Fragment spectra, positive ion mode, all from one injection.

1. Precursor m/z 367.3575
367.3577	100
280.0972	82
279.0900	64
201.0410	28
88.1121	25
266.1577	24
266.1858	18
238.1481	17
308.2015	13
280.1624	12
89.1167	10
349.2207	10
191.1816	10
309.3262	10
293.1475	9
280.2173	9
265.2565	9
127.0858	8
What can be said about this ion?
Ion formula probably C24H47O2+. This scan alone may not settle the call. It comes off at 4.7 min.

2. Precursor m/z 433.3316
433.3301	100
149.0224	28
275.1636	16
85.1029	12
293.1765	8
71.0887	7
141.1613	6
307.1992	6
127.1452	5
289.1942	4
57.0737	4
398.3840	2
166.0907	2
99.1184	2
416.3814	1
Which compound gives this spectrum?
Composition C27H45O4+; not identified further. This scan alone may not settle the call. It comes off at 5.0 min.

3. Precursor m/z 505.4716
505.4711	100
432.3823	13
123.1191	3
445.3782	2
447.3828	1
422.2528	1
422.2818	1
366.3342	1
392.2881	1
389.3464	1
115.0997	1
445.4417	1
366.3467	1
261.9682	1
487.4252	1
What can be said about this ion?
Candidate ion formulas, none certain: C32H61N2O2+ (score 0.13, explains 31%). It comes off at 5.0 min.

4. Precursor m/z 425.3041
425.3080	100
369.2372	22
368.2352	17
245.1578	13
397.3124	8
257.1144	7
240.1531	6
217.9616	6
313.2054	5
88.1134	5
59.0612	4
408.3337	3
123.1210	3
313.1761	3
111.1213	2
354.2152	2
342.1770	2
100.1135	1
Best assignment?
Ion formula probably C28H41O3+. Possibly formed in the source. It comes off at 5.3 min.

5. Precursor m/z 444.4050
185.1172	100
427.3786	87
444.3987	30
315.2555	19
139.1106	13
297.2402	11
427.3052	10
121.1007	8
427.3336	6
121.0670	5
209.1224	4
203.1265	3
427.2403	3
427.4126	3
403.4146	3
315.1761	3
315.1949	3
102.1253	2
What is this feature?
Mass differences fit NH3 to 427.3786. Ion C26H54NO4+, likely [M+NH4]+ of C26H50O4; structure open. Likely class: Fatty Acyls. This scan alone may not settle the call. It comes off at 5.5 min.
Ranked candidates for C26H50O4 [M+NH4]+: Dioctyl sebacate, CCCCCCCCOC(=O)CCCCCCCCC(=O)OCCCCCCCC: 0.29; bis(6-methylheptyl) decanedioate, CC(C)CCCCCOC(=O)CCCCCCCCC(=O)OCCCCCC(C)C: 0.06; something else: 0.65

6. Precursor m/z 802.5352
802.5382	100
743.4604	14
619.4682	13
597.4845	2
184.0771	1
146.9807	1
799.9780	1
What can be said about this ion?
Mass differences fit C3H9N to 743.4604. Probably PC 36:5, C44H78NO8P, as [M+Na]+. It comes off at 5.6 min.

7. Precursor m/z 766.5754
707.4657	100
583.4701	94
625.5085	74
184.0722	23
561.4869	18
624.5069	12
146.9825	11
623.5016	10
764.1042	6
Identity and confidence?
Ion formula probably C44H81NO7P+. This scan alone may not settle the call. It comes off at 6.0 min.

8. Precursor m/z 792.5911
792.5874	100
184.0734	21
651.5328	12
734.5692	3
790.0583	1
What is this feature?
Probably PC O-38:6, C46H82NO7P, as [M+H]+. It comes off at 6.7 min.

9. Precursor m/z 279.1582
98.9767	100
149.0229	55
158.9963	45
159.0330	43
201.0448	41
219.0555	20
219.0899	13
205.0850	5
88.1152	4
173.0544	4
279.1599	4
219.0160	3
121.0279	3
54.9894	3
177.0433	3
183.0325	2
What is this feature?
Likely calcium adduct ion: CaC10H27N2O4+. It comes off at 7.7 min.

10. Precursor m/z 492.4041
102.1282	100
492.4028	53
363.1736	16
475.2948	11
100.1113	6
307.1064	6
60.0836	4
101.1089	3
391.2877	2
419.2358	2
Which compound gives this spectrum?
Fragments with one fitting formula: 102.1282 C6H16N+. Candidate ion formulas, none certain: C30H54NO4+ (score 0.14, explains 27%). It comes off at 7.8 min.

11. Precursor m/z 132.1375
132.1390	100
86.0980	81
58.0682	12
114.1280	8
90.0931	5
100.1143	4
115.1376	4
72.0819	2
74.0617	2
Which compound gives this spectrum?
Ion formula probably C7H18NO+. This scan alone may not settle the call. It comes off at 8.2 min.

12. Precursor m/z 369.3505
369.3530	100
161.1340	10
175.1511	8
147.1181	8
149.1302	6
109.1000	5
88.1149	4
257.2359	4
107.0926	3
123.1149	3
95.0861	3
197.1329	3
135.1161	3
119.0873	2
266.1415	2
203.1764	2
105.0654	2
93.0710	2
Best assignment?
Ion formula probably C27H45+. It comes off at 8.8 min.

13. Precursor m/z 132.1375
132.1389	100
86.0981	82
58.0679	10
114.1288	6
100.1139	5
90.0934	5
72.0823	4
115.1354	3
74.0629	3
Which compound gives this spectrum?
Ion formula probably C7H18NO+. This scan alone may not settle the call. It comes off at 11.1 min.

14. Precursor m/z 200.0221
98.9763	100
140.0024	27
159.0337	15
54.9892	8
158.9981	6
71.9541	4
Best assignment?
Likely calcium adduct ion: CaC6H10NO4+. It comes off at 18.0 min.

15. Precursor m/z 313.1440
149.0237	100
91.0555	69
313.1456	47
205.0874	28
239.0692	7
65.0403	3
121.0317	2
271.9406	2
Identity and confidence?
[M+H]+ of C19H20O4; a weak lead is Benzyl butyl phthalate, CCCCOC(=O)c1ccccc1C(=O)OCc1ccccc1 or something close to it. The call may need more than this one scan. It comes off at 18.1 min.
Ranked candidates for C19H20O4 [M+H]+: Benzyl butyl phthalate, CCCCOC(=O)c1ccccc1C(=O)OCc1ccccc1: 0.52; something else: 0.48

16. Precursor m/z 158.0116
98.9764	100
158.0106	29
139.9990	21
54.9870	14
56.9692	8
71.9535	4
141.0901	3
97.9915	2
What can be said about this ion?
Likely inorganic or metal-containing ion. It comes off at 18.3 min.

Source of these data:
Organism or sample type: Mus musculus
Enos background: +/+
Genotype: db/db
Health: diabetic
Material: plasma
Title: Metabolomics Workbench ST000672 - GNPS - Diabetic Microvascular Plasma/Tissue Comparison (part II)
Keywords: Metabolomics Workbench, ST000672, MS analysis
